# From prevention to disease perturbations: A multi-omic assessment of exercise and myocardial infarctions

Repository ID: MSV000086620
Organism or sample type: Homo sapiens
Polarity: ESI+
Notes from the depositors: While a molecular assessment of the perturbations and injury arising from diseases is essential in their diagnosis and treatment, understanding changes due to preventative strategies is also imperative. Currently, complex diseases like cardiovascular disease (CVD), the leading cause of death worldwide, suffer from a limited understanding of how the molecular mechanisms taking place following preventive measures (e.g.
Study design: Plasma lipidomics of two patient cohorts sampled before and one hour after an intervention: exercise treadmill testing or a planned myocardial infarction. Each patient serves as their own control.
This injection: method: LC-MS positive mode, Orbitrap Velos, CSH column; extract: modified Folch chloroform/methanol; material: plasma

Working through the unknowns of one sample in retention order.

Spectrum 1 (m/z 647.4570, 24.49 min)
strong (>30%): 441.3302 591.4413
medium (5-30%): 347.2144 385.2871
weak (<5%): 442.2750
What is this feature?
Composition C42H64O3P+; not identified further. This scan alone may not settle the call.

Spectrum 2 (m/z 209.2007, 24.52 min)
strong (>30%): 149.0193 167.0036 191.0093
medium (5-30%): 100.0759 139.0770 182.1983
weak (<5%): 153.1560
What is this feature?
Composition C13H25N2+; not identified further. This scan alone may not settle the call. Some main peaks are unassigned, so the spectrum may be mixed.

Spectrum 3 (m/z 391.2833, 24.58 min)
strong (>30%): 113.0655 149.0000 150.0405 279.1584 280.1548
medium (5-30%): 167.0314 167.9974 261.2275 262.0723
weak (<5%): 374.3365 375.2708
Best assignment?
Likely formula C24H38O4 ([M+H]+, ion C24H39O4+). Some main peaks are unassigned, so the spectrum may be mixed.

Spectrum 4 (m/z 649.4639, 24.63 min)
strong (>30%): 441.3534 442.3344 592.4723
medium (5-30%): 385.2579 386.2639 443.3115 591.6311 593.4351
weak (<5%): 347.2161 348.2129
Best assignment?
Ion formula probably C42H64O3P+. What was isolated is the M+2 isotope of that ion. Confidence 0.84.

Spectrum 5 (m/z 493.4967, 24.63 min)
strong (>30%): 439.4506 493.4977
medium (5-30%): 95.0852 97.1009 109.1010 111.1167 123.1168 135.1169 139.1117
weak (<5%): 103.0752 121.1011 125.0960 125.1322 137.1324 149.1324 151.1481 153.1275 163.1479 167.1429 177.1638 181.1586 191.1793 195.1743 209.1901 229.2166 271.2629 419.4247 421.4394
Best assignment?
Ion formula probably C33H65O2+. This scan alone may not settle the call. Confidence 0.72.
Peak formulas, by exact mass: 95.0852 C7H11+; 97.1009 C7H13+; 103.0752 C5H11O2+; 109.1010 C8H13+; 111.1167 C8H15+; 121.1011 C9H13+; 123.1168 C9H15+; 125.0960 C8H13O+; 125.1322 C9H17+; 135.1169 C10H15+; 137.1324 C10H17+; 139.1117 C9H15O+; 149.1324 C11H17+; 153.1275 C10H17O+; 163.1479 C12H19+; 167.1429 C11H19O+; 177.1638 C13H21+; 181.1586 C12H21O+; 195.1743 C13H23O+; 419.4247 C29H55O+ (C4H10O lost); 421.4394 C29H57O+ (C4H8O lost); 439.4506 C29H59O2+ (C4H6 lost); 493.4977 C33H65O2+ (precursor)

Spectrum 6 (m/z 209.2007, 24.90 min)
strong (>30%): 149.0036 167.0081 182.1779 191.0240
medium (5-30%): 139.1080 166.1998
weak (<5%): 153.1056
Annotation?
Composition C13H25N2+; not identified further. This scan alone may not settle the call. Some main peaks are unassigned, so the spectrum may be mixed.

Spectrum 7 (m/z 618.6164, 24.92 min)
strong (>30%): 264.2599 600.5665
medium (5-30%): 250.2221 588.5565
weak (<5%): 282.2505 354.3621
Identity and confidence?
Composition C41H80NO2+; not identified further. This scan alone may not settle the call. Some main peaks are unassigned, so the spectrum may be mixed.

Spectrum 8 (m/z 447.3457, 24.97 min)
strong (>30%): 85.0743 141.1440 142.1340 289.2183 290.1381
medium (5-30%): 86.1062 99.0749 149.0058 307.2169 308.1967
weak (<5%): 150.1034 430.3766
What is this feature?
Ion formula probably C28H47O4+. This scan alone may not settle the call. Some main peaks are unassigned, so the spectrum may be mixed.

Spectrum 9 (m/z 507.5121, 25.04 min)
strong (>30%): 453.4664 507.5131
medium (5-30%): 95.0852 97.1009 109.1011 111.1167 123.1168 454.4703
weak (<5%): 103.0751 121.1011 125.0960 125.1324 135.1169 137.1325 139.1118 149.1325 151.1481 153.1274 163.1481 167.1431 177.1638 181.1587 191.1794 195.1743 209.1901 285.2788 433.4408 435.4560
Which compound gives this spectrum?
Ion formula probably C34H67O2+. Confidence 0.52.
Peak formulas, by exact mass: 95.0852 C7H11+; 97.1009 C7H13+; 103.0751 C5H11O2+; 109.1011 C8H13+; 111.1167 C8H15+; 121.1011 C9H13+; 123.1168 C9H15+; 125.0960 C8H13O+; 125.1324 C9H17+; 135.1169 C10H15+; 137.1325 C10H17+; 139.1118 C9H15O+; 149.1325 C11H17+; 153.1274 C10H17O+; 163.1481 C12H19+; 167.1431 C11H19O+; 177.1638 C13H21+; 181.1587 C12H21O+; 433.4408 C30H57O+ (C4H10O lost); 453.4664 C30H61O2+ (C4H6 lost); 507.5131 C34H67O2+ (precursor)

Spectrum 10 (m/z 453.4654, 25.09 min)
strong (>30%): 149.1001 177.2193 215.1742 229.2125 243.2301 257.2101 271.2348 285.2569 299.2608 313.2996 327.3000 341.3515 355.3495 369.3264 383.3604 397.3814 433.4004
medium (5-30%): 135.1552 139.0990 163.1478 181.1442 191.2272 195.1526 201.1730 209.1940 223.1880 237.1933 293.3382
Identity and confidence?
Ion formula probably C30H61O2+. Some main peaks are unassigned, so the spectrum may be mixed.

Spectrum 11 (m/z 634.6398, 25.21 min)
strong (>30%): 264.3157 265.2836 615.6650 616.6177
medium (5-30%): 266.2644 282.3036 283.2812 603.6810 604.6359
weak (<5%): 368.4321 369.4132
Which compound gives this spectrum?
Ion formula probably C42H82NO2+. What was isolated is the M+2 isotope of that ion.

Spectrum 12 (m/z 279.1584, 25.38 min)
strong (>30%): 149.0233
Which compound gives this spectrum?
Likely formula C16H22O4 ([M+H]+, ion C16H23O4+). Class: Benzene and substituted derivatives. This scan alone may not settle the call. Confidence 0.81.
Possible structures for C16H22O4 [M+H]+ (probability): Dibutyl phthalate, CCCCOC(=O)c1ccccc1C(=O)OCCCC 0.25; Diisobutyl phthalate, CC(C)COC(=O)c1ccccc1C(=O)OCC(C)C 0.07; Octyl hydrogen phthalate, CCCCCCCCOC(=O)c1ccccc1C(=O)O 0.05; none of these 0.63
Peak formulas, by exact mass: 149.0233 C8H5O3+

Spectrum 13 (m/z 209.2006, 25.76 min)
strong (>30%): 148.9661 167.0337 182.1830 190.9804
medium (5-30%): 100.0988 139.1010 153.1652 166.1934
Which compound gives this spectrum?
Composition C13H25N2+; not identified further. This scan alone may not settle the call. Some main peaks are unassigned, so the spectrum may be mixed.

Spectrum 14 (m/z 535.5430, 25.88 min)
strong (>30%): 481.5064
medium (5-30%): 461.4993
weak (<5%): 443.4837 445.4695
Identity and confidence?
Ion formula probably C36H71O2+. This scan alone may not settle the call.

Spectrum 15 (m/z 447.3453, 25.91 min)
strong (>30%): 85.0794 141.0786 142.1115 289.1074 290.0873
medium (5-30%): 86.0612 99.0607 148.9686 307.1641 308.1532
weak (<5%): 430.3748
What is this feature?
Ion formula probably C28H47O4+. This scan alone may not settle the call. Some main peaks are unassigned, so the spectrum may be mixed.

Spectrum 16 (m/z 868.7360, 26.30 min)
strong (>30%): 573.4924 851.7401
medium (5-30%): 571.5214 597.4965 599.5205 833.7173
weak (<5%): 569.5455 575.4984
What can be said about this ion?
Ion formula probably C55H98NO6+.

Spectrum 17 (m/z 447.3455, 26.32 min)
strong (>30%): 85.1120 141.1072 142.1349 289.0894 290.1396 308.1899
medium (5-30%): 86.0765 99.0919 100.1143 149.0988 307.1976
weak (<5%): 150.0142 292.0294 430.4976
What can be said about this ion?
Ion formula probably C28H47O4+. This scan alone may not settle the call. Some main peaks are unassigned, so the spectrum may be mixed.

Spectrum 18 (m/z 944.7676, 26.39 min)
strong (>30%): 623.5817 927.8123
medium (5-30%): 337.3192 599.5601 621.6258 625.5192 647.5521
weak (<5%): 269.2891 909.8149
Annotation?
Ion formula probably C61H102NO6+. This scan alone may not settle the call. Confidence 0.80.
Peak formulas, by exact mass: 599.5601 C37H75O5+; 625.5192 C41H69O4+

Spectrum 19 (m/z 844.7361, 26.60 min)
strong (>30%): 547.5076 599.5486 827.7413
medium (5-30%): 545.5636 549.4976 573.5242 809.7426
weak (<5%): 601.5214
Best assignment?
Composition C53H98NO6+; not identified further. This scan alone may not settle the call. Confidence 0.95.
Peak formulas, by exact mass: 545.5636 C38H73O+; 547.5076 C36H67O3+; 573.5242 C38H69O3+; 601.5214 C39H69O4+
